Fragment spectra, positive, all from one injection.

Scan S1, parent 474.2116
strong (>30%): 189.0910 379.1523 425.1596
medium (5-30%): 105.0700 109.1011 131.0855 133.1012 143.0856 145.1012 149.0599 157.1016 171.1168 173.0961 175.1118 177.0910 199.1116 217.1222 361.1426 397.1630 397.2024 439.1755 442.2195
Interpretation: Ion formula probably C25H32NO8+. RT = 3.5 min.
Fragment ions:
- 439.1755 = C25H27O7+ loss of H2O + NH3
- 425.1596 = C24H25O7+ loss of CH7NO
- 397.2024 = C24H29O5+ loss of CH3NO3
- 397.1630 = C23H25O6+ loss of C2H7NO2
- 379.1523 = C23H23O5+ loss of C2H9NO3
- 361.1426 = C23H21O4+
- 217.1222 = C14H17O2+
- 199.1116 = C14H15O+
- 189.0910 = C12H13O2+
- 177.0910 = C11H13O2+
- 175.1118 = C12H15O+
- 173.0961 = C12H13O+
- 171.1168 = C13H15+
- 157.1016 = C12H13+
- 149.0599 = C9H9O2+
- 143.0856 = C11H11+
- 133.1012 = C10H13+
- 109.1011 = C8H13+
- 105.0700 = C8H9+

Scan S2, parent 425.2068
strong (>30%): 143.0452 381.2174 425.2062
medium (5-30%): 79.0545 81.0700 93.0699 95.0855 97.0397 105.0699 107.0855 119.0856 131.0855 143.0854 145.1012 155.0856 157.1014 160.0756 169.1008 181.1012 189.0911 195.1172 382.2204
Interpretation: Precursor loses CO2 to 381.2174. Formula candidates: C24H29N2O5+ 0.84. If right, neutral C24H28N2O5, [M+H]+. If C24H29N2O5+: fragments: 381.2174 C23H29N2O3+, 195.1172 C15H15+, 189.0911 C12H13O2+, 181.1012 C14H13+, 169.1008 C13H13+, 160.0756 C10H10NO+, 157.1014 C12H13+, 155.0856 C12H11+, 143.0854 C11H11+, 143.0452 C5H7N2O3+, 119.0856 C9H11+, 107.0855 C8H11+, 105.0699 C8H9+, 97.0397 C4H5N2O+, 95.0855 C7H11+, 93.0699 C7H9+, 81.0700 C6H9+, 79.0545 C6H7+. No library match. RT = 3.5 min

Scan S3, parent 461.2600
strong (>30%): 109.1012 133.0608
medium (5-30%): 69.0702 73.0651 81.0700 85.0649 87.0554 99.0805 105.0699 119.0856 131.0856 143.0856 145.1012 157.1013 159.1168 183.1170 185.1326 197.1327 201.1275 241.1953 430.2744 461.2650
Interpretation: Small ions: 159.1168 C12H15+, 157.1013 C12H13+, 143.0856 C11H11+, 119.0856 C9H11+, 109.1012 C8H13+, 105.0699 C8H9+, 99.0805 C6H11O+, 87.0554 C3H7N2O+, 85.0649 C5H9O+, 81.0700 C6H9+, 73.0651 C4H9O+, 69.0702 C5H9+. Formula candidates: C20H37N4O8+ 0.19. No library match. RT = 3.5 min

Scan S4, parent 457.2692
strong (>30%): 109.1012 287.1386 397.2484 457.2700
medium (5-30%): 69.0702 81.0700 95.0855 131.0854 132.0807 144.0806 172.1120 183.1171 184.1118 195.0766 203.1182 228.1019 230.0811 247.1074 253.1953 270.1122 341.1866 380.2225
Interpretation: Ion formula probably C26H37N2O5+. RT = 3.5 min.
Fragment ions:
- 457.2700 = C26H37N2O5+ (precursor)
- 397.2484 = C24H33N2O3+ loss of C2H4O2
- 380.2225 = C24H30NO3+ loss of C2H7NO2
- 341.1866 = C20H25N2O3+
- 287.1386 = C16H19N2O3+
- 270.1122 = C16H16NO3+
- 253.1953 = C19H25+
- 247.1074 = C13H15N2O3+
- 230.0811 = C13H12NO3+
- 228.1019 = C14H14NO2+
- 203.1182 = C12H15N2O+
- 195.0766 = C9H11N2O3+
- 184.1118 = C13H14N+
- 183.1171 = C14H15+
- 172.1120 = C12H14N+
- 144.0806 = C10H10N+
- 132.0807 = C9H10N+
- 109.1012 = C8H13+
- 95.0855 = C7H11+
- 81.0700 = C6H9+
- 69.0702 = C5H9+

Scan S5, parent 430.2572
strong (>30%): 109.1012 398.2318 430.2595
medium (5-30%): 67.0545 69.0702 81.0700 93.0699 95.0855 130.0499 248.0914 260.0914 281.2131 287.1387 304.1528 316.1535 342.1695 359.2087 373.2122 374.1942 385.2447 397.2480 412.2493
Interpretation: Likely formula C25H35NO5 ([M+H]+, ion C25H36NO5+). RT = 3.6 min.
Fragment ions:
- 430.2595 = C25H36NO5+ (precursor)
- 412.2493 = C25H34NO4+ loss of H2O
- 398.2318 = C24H32NO4+ loss of CH4O
- 359.2087 = C21H29NO4+•
- 342.1695 = C20H24NO4+ loss of C5H12O
- 316.1535 = C18H22NO4+
- 281.2131 = C20H27N+•
- 260.0914 = C14H14NO4+
- 248.0914 = C13H14NO4+
- 130.0499 = C5H8NO3+
- 109.1012 = C8H13+
- 95.0855 = C7H11+
- 93.0699 = C7H9+
- 81.0700 = C6H9+
- 69.0702 = C5H9+
- 67.0545 = C5H7+
Candidates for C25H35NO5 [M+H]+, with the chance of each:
- SMTP-1, CC(C)=CCCC(C)=CCCC1(C)Oc2c(c(O)cc3c2CN(CCO)C3=O)CC1O 0.09
- Stachybotramide, CC1CCC2C(C)(C)C(O)CCC2(C)C12Cc1c(O)cc3c(c1O2)CN(CCO)C3=O 0.05
- not listed 0.86

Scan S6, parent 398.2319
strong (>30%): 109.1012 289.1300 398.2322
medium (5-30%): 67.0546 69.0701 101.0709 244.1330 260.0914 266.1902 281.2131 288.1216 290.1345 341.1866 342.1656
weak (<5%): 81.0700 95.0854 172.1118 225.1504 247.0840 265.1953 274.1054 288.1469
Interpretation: Ion formula probably C24H32NO4+. This ion alone may not settle the call. RT = 3.6 min.
Fragment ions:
- 398.2322 = C24H32NO4+ (precursor)
- 289.1300 = C16H19NO4+•
- 281.2131 = C20H27N+•
- 266.1902 = C19H24N+
- 265.1953 = C20H25+
- 260.0914 = C14H14NO4+
- 244.1330 = C15H18NO2+
- 172.1118 = C12H14N+
- 109.1012 = C8H13+
- 95.0854 = C7H11+
- 81.0700 = C6H9+
- 69.0701 = C5H9+
- 67.0546 = C5H7+

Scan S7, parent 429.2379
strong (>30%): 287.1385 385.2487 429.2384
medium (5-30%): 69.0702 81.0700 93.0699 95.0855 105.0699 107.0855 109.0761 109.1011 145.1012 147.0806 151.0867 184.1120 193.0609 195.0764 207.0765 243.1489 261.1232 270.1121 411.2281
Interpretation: Ion formula probably C24H33N2O5+. RT = 3.7 min.
Fragment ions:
- 429.2384 = C24H33N2O5+ (precursor)
- 411.2281 = C24H31N2O4+ loss of H2O
- 385.2487 = C23H33N2O3+ loss of CO2
- 287.1385 = C16H19N2O3+
- 270.1121 = C16H16NO3+
- 261.1232 = C14H17N2O3+
- 243.1489 = C15H19N2O+
- 207.0765 = C10H11N2O3+
- 195.0764 = C9H11N2O3+
- 193.0609 = C9H9N2O3+
- 184.1120 = C13H14N+
- 151.0867 = C8H11N2O+
- 147.0806 = C10H11O+
- 109.1011 = C8H13+
- 109.0761 = C6H9N2+
- 107.0855 = C8H11+
- 105.0699 = C8H9+
- 95.0855 = C7H11+
- 93.0699 = C7H9+
- 81.0700 = C6H9+
- 69.0702 = C5H9+

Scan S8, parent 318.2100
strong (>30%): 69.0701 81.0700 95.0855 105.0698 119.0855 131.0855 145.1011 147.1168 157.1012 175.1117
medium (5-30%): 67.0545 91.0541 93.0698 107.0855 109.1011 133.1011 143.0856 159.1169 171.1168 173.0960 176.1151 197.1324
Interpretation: Ion formula probably C12H32NO8+. This ion alone may not settle the call. RT = 3.7 min.
Fragment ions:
- 157.1012 = C12H13+
- 147.1168 = C11H15+
- 143.0856 = C11H11+
- 133.1011 = C10H13+
- 119.0855 = C9H11+
- 109.1011 = C8H13+
- 107.0855 = C8H11+
- 105.0698 = C8H9+
- 95.0855 = C7H11+
- 93.0698 = C7H9+
- 91.0541 = C7H7+
- 81.0700 = C6H9+
- 69.0701 = C5H9+
- 67.0545 = C5H7+

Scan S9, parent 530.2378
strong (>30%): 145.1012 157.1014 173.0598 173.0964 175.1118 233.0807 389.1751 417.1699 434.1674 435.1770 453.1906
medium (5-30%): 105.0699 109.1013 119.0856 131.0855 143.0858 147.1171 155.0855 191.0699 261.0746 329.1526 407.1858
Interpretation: Ion formula probably C28H36NO9+. RT = 3.7 min.
Fragment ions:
- 453.1906 = C26H29O7+ loss of C2H7NO2
- 417.1699 = C26H25O5+
- 407.1858 = C25H27O5+
- 389.1751 = C25H25O4+
- 261.0746 = C14H13O5+
- 233.0807 = C13H13O4+
- 191.0699 = C11H11O3+
- 175.1118 = C12H15O+
- 173.0964 = C12H13O+
- 173.0598 = C11H9O2+
- 157.1014 = C12H13+
- 155.0855 = C12H11+
- 147.1171 = C11H15+
- 143.0858 = C11H11+
- 119.0856 = C9H11+
- 109.1013 = C8H13+
- 105.0699 = C8H9+
Candidates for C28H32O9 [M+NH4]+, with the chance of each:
- CC12CC3OC(=O)C1COC14OC5(C2C1=O)C(O)(CCC1C4CCC2CC=CC(=O)C21C)C(=O)OC35C 0.08
- CC12CC3OC(=O)C1COC14C(=O)OC5(C21)C(O)(CCC1C4C=CC2CCCC(=O)C21C)C(=O)OC35C 0.04
- not listed 0.88

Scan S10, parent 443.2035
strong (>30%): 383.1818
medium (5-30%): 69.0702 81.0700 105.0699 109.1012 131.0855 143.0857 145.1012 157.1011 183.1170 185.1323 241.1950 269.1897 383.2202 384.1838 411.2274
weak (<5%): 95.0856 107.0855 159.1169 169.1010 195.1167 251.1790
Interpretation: Precursor loses C2H4O2 to 383.1818. Formula candidates: C18H36O10P+ 0.53; C23H32NaO7+ 0.18. If right, neutral C18H35O10P, [M+H]+. If C18H36O10P+: assigned ions: 383.1818 C16H32O8P+, 241.1950 C18H25+, 195.1167 C15H15+, 185.1323 C14H17+, 183.1170 C14H15+, 169.1010 C13H13+, 159.1169 C12H15+, 157.1011 C12H13+, 143.0857 C11H11+, 109.1012 C8H13+, 107.0855 C8H11+, 105.0699 C8H9+, 95.0856 C7H11+, 81.0700 C6H9+, 69.0702 C5H9+. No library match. RT = 3.7 min

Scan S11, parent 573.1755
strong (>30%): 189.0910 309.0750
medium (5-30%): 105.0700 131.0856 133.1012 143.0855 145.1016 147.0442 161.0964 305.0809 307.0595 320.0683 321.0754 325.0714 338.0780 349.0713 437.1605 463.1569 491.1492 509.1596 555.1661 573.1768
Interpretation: Ion formula probably C32H29O10+. RT = 3.8 min.
Fragment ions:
- 573.1768 = C32H29O10+ (precursor)
- 555.1661 = C32H27O9+ loss of H2O
- 509.1596 = C31H25O7+ loss of CH2O2 + H2O
- 491.1492 = C31H23O6+ loss of CH6O4
- 437.1605 = C25H25O7+
- 349.0713 = C20H13O6+
- 338.0780 = C19H14O6+•
- 325.0714 = C18H13O6+
- 321.0754 = C19H13O5+
- 309.0750 = C18H13O5+
- 307.0595 = C18H11O5+
- 305.0809 = C19H13O4+
- 189.0910 = C12H13O2+
- 161.0964 = C11H13O+
- 147.0442 = C9H7O2+
- 143.0855 = C11H11+
- 133.1012 = C10H13+
- 105.0700 = C8H9+

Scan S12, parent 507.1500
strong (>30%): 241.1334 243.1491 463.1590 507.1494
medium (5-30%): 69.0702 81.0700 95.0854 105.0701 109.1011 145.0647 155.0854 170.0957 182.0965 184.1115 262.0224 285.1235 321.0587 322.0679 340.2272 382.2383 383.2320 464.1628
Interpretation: Small ions: 170.0957 C12H12N+, 155.0854 C12H11+, 109.1011 C8H13+, 105.0701 C8H9+, 95.0854 C7H11+, 81.0700 C6H9+, 69.0702 C5H9+. Formula: undetermined. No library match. RT = 3.8 min

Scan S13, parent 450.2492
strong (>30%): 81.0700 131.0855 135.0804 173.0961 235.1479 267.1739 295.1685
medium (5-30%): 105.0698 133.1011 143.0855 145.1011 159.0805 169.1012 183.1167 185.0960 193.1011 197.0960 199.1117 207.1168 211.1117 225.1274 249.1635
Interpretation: Likely formula C24H32O7 ([M+NH4]+, ion C24H36NO7+). Likely class: Prenol lipids. RT = 3.8 min.
Fragment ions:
- 267.1739 = C19H23O+
- 235.1479 = C18H19+
- 225.1274 = C16H17O+
- 211.1117 = C15H15O+
- 207.1168 = C16H15+
- 199.1117 = C14H15O+
- 197.0960 = C14H13O+
- 193.1011 = C15H13+
- 185.0960 = C13H13O+
- 183.1167 = C14H15+
- 173.0961 = C12H13O+
- 169.1012 = C13H13+
- 159.0805 = C11H11O+
- 143.0855 = C11H11+
- 135.0804 = C9H11O+
- 133.1011 = C10H13+
- 105.0698 = C8H9+
- 81.0700 = C6H9+

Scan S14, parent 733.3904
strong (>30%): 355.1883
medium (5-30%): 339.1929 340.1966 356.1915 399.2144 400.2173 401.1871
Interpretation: Ion formula probably C41H58NaO10+. RT = 3.8 min.
Fragment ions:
- 399.2144 = C22H32NaO5+
- 355.1883 = C20H28NaO4+
- 339.1929 = C20H28NaO3+
Candidates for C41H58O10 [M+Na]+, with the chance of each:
- COC(=O)C=C1CCC2C(C1C)C(O)C(=O)C1C(C)C(OC(=O)C=C3CCC4C(C3C)C(O)C(=O)C3C(C)(C(=O)OC)CCCC43C)CCC21C 0.34
- not listed 0.66

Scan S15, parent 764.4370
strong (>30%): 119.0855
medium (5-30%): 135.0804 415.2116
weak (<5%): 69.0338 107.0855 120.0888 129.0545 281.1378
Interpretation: Small ions: 135.0804 C9H11O+, 119.0855 C9H11+. Formula: undetermined. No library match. RT = 3.9 min

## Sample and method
Source given for the study: environmental samples
Acquired on: Q Exactive
Preparation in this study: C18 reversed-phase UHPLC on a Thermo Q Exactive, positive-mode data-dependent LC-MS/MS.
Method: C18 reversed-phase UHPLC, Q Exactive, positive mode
Project: EMP 500 Metabolomics
Accession: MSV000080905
